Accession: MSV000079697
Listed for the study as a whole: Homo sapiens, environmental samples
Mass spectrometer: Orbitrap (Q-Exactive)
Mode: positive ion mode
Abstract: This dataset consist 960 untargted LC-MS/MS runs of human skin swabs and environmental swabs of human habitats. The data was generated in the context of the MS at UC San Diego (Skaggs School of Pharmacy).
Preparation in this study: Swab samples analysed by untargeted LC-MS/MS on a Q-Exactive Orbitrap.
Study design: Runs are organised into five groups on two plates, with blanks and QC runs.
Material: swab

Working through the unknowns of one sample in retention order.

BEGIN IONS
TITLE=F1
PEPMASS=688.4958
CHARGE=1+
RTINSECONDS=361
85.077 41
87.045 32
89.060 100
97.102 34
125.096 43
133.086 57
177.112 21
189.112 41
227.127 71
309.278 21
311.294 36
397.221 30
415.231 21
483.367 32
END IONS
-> Ion formula probably C37H70NO10+.

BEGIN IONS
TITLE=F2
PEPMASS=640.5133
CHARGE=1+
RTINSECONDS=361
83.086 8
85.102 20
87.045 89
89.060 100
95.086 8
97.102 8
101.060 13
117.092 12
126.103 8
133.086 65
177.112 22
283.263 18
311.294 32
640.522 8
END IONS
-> Ion formula probably C37H70NO7+. The call may need more than this one scan.

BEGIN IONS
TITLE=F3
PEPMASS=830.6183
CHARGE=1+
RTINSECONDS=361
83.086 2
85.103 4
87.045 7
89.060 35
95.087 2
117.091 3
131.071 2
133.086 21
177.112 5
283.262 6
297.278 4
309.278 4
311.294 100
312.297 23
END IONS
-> Fragments: 311.294 C20H39O2+, 89.060 C4H9O2+, 87.045 C4H7O2+. Likely CCCCCCCCCCCCCCCCCC(=O)OCCOCCOCCOCCOCCOCCOCCOCCOCCOCCOCCOCCO or a close isomer (C42H84O14, [M+NH4]+). Class: Fatty Acyls.
Possible structures for C42H84O14 [M+NH4]+ (probability): 0.72 CCCCCCCCCCCCCCCCCC(=O)OCCOCCOCCOCCOCCOCCOCCOCCOCCOCCOCCOCCO; 0.28 not listed

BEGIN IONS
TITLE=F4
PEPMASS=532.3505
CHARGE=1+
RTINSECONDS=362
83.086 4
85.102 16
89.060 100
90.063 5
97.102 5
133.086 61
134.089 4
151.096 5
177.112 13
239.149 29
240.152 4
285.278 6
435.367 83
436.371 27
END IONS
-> Fragments: 435.367 C24H51O6+, 89.060 C4H9O2+. [M+NH4]+ of C24H50O9S; a weak lead is CCCCCCCCCCCCCCOCCOCCOCCOCCOCCOS(=O)(=O)O or something close to it.
Possible structures for C24H50O9S [M+NH4]+ (probability): 0.59 CCCCCCCCCCCCCCOCCOCCOCCOCCOCCOS(=O)(=O)O; 0.41 not listed

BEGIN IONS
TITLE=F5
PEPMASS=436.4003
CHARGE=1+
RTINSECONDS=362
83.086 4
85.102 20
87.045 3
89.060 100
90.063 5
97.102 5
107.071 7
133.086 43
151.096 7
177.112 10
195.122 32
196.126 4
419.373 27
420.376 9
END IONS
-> Fragment formulas: 419.373 C24H51O5+, 195.122 C8H19O5+. Likely 2-[2-[2-(2-hexadecoxyethoxy)ethoxy]ethoxy]ethanol, CCCCCCCCCCCCCCCCOCCOCCOCCOCCO or a close isomer (C24H50O5, [M+NH4]+). Class: Organooxygen compounds.
Possible structures for C24H50O5 [M+NH4]+ (probability): 0.72 2-[2-[2-(2-hexadecoxyethoxy)ethoxy]ethoxy]ethanol, CCCCCCCCCCCCCCCCOCCOCCOCCOCCO; 0.28 not listed

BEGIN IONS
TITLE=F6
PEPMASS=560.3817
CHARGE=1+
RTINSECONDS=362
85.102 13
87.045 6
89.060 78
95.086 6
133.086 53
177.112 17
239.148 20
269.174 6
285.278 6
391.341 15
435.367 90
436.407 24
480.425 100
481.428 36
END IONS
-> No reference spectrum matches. No confident formula. Losses from the precursor: SO3 to 480.425. Low-mass fragments fit 95.086 C7H11+, 89.060 C4H9O2+, 87.045 C4H7O2+, 85.102 C6H13+. Often a marker: 89.060 (polyethylene glycol unit); isomers are possible.

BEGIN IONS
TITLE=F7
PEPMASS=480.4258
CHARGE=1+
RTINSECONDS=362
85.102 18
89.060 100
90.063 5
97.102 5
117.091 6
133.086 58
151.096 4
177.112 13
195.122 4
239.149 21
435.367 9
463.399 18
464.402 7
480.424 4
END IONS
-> Fragment formulas: 463.399 C26H55O6+, 239.149 C10H23O6+, 85.102 C6H13+. [M+NH4]+ of C26H54O6; a weak lead is 2-[2-[2-[2-(2-hexadecoxyethoxy)ethoxy]ethoxy]ethoxy]ethanol, CCCCCCCCCCCCCCCCOCCOCCOCCOCCOCCO or something close to it.
Possible structures for C26H54O6 [M+NH4]+ (probability): 0.58 2-[2-[2-[2-(2-hexadecoxyethoxy)ethoxy]ethoxy]ethoxy]ethanol, CCCCCCCCCCCCCCCCOCCOCCOCCOCCOCCO; 0.42 not listed

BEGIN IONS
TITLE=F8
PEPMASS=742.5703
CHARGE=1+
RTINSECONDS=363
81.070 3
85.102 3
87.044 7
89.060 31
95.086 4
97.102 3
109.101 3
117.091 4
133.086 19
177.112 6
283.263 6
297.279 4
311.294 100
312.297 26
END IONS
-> [M+NH4]+ of C38H76O12; a weak lead is CCCCCCCCCCCCCCCCCC(=O)OCCOCCOCCOCCOCCOCCOCCOCCOCCOCCO or something close to it.
Possible structures for C38H76O12 [M+NH4]+ (probability): 0.66 CCCCCCCCCCCCCCCCCC(=O)OCCOCCOCCOCCOCCOCCOCCOCCOCCOCCO; 0.34 not listed

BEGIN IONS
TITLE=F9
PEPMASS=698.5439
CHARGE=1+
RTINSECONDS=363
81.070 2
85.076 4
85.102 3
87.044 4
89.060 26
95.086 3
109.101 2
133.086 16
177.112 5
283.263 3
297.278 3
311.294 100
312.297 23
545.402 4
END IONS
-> Fragments: 311.294 C20H39O2+, 177.112 C8H17O4+, 89.060 C4H9O2+, 87.044 C4H7O2+. Likely CCCCCCCCCCCCCCCCCC(=O)OCCOCCOCCOCCOCCOCCOCCOCCOCCO or a close isomer (C36H72O11, [M+NH4]+). Class: Fatty Acyls.
Possible structures for C36H72O11 [M+NH4]+ (probability): 0.72 CCCCCCCCCCCCCCCCCC(=O)OCCOCCOCCOCCOCCOCCOCCOCCOCCO; 0.28 not listed

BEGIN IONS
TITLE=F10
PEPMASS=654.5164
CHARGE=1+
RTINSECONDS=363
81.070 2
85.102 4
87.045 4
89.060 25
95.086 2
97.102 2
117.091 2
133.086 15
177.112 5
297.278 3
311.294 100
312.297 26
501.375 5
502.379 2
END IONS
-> Likely CCCCCCCCCCCCCCCCCC(=O)OCCOCCOCCOCCOCCOCCOCCOCCO or a close isomer (C34H68O10, [M+NH4]+).
Possible structures for C34H68O10 [M+NH4]+ (probability): 0.72 CCCCCCCCCCCCCCCCCC(=O)OCCOCCOCCOCCOCCOCCOCCOCCO; 0.28 not listed

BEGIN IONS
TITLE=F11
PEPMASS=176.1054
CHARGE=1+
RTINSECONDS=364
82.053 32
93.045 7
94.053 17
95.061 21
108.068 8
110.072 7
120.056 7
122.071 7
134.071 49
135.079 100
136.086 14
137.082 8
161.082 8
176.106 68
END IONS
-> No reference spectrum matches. No confident formula. Low-mass fragments fit 134.071 C7H8N3+, 122.071 C6H8N3+, 120.056 C6H6N3+, 110.072 C5H8N3+.

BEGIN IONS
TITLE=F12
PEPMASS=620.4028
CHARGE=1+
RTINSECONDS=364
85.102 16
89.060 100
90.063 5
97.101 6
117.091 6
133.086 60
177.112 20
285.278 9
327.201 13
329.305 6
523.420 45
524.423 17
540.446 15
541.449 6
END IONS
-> Peaks explained: 523.420 C28H59O8+, 329.305 C20H41O3+, 285.278 C18H37O2+, 177.112 C8H17O4+, 89.060 C4H9O2+, 85.102 C6H13+. Likely CCCCCCCCCCCCCCOCCOCCOCCOCCOCCOCCOCCOS(=O)(=O)O or a close isomer (C28H58O11S, [M+NH4]+).
Possible structures for C28H58O11S [M+NH4]+ (probability): 0.71 CCCCCCCCCCCCCCOCCOCCOCCOCCOCCOCCOCCOS(=O)(=O)O; 0.29 not listed

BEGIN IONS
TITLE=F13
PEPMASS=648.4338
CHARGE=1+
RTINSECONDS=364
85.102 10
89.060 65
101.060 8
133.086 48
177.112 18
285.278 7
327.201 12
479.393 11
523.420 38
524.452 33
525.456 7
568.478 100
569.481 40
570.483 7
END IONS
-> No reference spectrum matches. No confident formula. Losses from the precursor: SO3 to 568.478. Low-mass fragments fit 101.060 C5H9O2+, 89.060 C4H9O2+, 85.102 C6H13+. Often a marker: 89.060 (polyethylene glycol unit); isomers are possible.

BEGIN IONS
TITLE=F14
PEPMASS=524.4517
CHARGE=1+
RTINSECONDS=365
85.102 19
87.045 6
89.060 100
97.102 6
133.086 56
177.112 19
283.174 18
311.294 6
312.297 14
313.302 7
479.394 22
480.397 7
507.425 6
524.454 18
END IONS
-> Fragment formulas: 479.394 C26H55O7+, 283.174 C12H27O7+, 87.045 C4H7O2+, 85.102 C6H13+. [M+NH4]+ of C28H58O7; a weak lead is CCCCCCCCCCCCCCCCOCCOCCOCCOCCOCCOCCO or something close to it.
Possible structures for C28H58O7 [M+NH4]+ (probability): 0.55 CCCCCCCCCCCCCCCCOCCOCCOCCOCCOCCOCCO; 0.45 not listed

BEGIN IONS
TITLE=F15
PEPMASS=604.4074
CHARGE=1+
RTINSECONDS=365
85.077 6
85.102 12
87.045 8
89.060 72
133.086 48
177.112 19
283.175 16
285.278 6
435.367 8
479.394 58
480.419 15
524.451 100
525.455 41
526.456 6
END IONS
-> Ion formula probably C28H62NO10S+. The call may need more than this one scan.
Possible structures for C28H58O10S [M+NH4]+ (probability): 0.36 CCCCCCCCCCCCCCCCOCCOCCOCCOCCOCCOCCOS(=O)(=O)O; 0.64 not listed

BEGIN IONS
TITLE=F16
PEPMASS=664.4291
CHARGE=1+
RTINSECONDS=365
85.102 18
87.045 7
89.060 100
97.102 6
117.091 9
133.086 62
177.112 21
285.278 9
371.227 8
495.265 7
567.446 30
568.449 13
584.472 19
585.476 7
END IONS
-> Peaks explained: 567.446 C30H63O9+, 177.112 C8H17O4+, 89.060 C4H9O2+, 85.102 C6H13+. Likely formula C30H62O12S ([M+NH4]+, ion C30H66NO12S+).
Possible structures for C30H62O12S [M+NH4]+ (probability): 0.50 CCCCCCCCCCCCCCOCCOCCOCCOCCOCCOCCOCCOCCOS(=O)(=O)O; 0.50 not listed

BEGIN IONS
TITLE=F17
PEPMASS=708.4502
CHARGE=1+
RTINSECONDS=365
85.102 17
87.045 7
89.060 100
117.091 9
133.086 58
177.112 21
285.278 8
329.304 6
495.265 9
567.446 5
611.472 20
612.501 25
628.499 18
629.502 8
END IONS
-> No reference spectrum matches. No confident formula. Low-mass fragments fit 117.091 C6H13O2+, 89.060 C4H9O2+, 87.045 C4H7O2+, 85.102 C6H13+. Often a marker: 89.060 (polyethylene glycol unit); isomers are possible.

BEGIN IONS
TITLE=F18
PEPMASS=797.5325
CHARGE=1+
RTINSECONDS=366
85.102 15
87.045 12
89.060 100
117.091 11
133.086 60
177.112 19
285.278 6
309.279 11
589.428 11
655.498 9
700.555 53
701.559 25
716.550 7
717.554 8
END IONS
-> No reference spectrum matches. No confident formula. Low-mass fragments fit 117.091 C6H13O2+, 89.060 C4H9O2+, 87.045 C4H7O2+, 85.102 C6H13+. Often a marker: 89.060 (polyethylene glycol unit); isomers are possible.

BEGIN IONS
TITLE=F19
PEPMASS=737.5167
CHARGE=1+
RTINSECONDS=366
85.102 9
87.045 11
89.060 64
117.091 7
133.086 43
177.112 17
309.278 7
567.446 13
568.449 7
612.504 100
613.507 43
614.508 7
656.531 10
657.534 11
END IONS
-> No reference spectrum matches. No confident formula. Low-mass fragments fit 117.091 C6H13O2+, 89.060 C4H9O2+, 87.045 C4H7O2+, 85.102 C6H13+. Often a marker: 89.060 (polyethylene glycol unit); isomers are possible.

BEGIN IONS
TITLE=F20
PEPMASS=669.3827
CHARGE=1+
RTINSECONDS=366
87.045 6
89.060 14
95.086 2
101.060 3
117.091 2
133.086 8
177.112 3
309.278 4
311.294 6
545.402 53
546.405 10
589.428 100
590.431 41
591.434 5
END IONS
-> Fragments: 589.428 C30H62NaO9+, 545.402 C28H58NaO8+, 311.294 C20H39O2+, 89.060 C4H9O2+. [M+Na]+ of C30H62O12S; a weak lead is CCCCCCCCCCCCCCOCCOCCOCCOCCOCCOCCOCCOCCOS(=O)(=O)O or something close to it.
Possible structures for C30H62O12S [M+Na]+ (probability): 0.61 CCCCCCCCCCCCCCOCCOCCOCCOCCOCCOCCOCCOCCOS(=O)(=O)O; 0.39 not listed

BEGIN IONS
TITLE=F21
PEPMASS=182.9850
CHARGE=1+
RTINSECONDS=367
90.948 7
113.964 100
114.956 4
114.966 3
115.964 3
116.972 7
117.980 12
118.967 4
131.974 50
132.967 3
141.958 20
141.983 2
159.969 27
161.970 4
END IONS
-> Likely inorganic or metal-containing ion.

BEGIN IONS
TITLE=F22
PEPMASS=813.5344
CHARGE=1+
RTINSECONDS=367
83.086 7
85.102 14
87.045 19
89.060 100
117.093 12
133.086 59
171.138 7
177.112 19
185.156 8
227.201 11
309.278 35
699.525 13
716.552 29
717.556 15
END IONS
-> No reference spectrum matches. No confident formula. Low-mass fragments fit 171.138 C10H19O2+, 89.060 C4H9O2+, 87.045 C4H7O2+, 85.102 C6H13+, 83.086 C6H11+. Often a marker: 89.060 (polyethylene glycol unit); isomers are possible.

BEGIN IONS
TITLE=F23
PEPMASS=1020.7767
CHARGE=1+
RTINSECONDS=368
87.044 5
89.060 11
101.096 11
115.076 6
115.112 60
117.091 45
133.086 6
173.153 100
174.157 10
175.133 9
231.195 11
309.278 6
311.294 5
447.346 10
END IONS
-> Fragment formulas: 173.153 C10H21O2+, 117.091 C6H13O2+, 115.112 C7H15O+. Ion formula probably C52H110NO17+.
Possible structures for C52H106O17 [M+NH4]+ (probability): 0.31 CCCCOCC(C)OCC(C)OCC(C)OCC(C)OCC(C)OCC(C)OCC(C)OCC(C)OCC(C)OCC(C)OCC(C)OCC(C)OCC(C)OCC(C)OCC(C)OCC(C)O; 0.69 not listed

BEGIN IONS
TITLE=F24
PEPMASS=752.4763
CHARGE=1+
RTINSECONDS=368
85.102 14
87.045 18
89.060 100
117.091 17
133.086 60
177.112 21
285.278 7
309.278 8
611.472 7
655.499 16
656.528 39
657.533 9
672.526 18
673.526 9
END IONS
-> Fragment formulas: 177.112 C8H17O4+, 89.060 C4H9O2+. [M+NH4]+ of C34H70O14S; a weak lead is CCCCCCCCCCCCCCOCCOCCOCCOCCOCCOCCOCCOCCOCCOCCOS(=O)(=O)O or something close to it.
Possible structures for C34H70O14S [M+NH4]+ (probability): 0.54 CCCCCCCCCCCCCCOCCOCCOCCOCCOCCOCCOCCOCCOCCOCCOS(=O)(=O)O; 0.46 not listed

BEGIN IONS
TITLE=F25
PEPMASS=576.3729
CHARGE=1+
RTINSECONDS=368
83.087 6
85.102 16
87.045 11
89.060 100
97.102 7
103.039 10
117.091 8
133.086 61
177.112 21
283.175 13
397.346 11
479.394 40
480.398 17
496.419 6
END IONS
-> Fragment formulas: 479.394 C26H55O7+, 177.112 C8H17O4+, 89.060 C4H9O2+, 85.102 C6H13+. [M+NH4]+ of C26H54O10S; a weak lead is CCCCCCCCCCCCCCOCCOCCOCCOCCOCCOCCOS(=O)(=O)O or something close to it.
Possible structures for C26H54O10S [M+NH4]+ (probability): 0.52 CCCCCCCCCCCCCCOCCOCCOCCOCCOCCOCCOS(=O)(=O)O; 0.48 not listed

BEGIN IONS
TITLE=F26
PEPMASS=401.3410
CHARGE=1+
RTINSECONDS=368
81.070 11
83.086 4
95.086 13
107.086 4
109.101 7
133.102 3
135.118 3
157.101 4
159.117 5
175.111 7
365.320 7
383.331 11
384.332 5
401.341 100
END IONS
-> Main product ions: 383.331 C27H43O+, 95.086 C7H11+, 81.070 C6H9+. Likely 7-Oxocholesterol, CC(C)CCCC(C)C1CCC2C3C(=O)C=C4CC(O)CCC4(C)C3CCC12C or a close isomer (C27H44O2, [M+H]+). Class: Steroids and steroid derivatives.
Possible structures for C27H44O2 [M+H]+ (probability): 0.44 7-Oxocholesterol, CC(C)CCCC(C)C1CCC2C3C(=O)C=C4CC(O)CCC4(C)C3CCC12C; 0.06 CC(C)CCCC(C)C1CCC2C3C(=O)C4OC45CCCCC5(C)C3CCC12C; 0.04 7-Dehydrocholesterol 5,6-oxide, CC(C)CCCC(C)C1CCC2C3=CC4OC45CC(O)CCC5(C)C3CCC21C; 0.46 not listed

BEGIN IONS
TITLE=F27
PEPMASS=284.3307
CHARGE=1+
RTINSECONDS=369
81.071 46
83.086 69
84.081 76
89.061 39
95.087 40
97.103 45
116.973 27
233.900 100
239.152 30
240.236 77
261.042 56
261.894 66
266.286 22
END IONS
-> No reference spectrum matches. No confident formula. Low-mass fragments fit 84.081 C5H10N+, 83.086 C6H11+. Often a marker: 84.081 (lysine or pipecolate immonium); isomers are possible.

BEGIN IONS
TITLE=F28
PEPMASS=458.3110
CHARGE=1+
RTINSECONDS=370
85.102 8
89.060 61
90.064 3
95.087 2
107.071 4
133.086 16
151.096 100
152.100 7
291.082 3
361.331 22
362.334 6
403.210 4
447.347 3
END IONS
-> Fragments: 361.331 C21H45O4+, 151.096 C6H15O4+, 89.060 C4H9O2+. Likely 2-[2-(2-pentadecoxyethoxy)ethoxy]ethyl hydrogen sulfate, CCCCCCCCCCCCCCCOCCOCCOCCOS(=O)(=O)O or a close isomer (C21H44O7S, [M+NH4]+).
Possible structures for C21H44O7S [M+NH4]+ (probability): 0.70 2-[2-(2-pentadecoxyethoxy)ethoxy]ethyl hydrogen sulfate, CCCCCCCCCCCCCCCOCCOCCOCCOS(=O)(=O)O; 0.30 not listed

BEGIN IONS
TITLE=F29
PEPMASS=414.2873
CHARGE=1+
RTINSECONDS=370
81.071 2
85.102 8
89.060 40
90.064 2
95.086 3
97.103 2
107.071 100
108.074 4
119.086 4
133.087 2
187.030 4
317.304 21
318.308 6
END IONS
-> Assigned ions: 317.304 C19H41O3+, 107.071 C4H11O3+, 89.060 C4H9O2+. [M+NH4]+ of C19H40O6S; a weak lead is 2-(2-pentadecoxyethoxy)ethyl hydrogen sulfate, CCCCCCCCCCCCCCCOCCOCCOS(=O)(=O)O or something close to it.
Possible structures for C19H40O6S [M+NH4]+ (probability): 0.68 2-(2-pentadecoxyethoxy)ethyl hydrogen sulfate, CCCCCCCCCCCCCCCOCCOCCOS(=O)(=O)O; 0.32 not listed
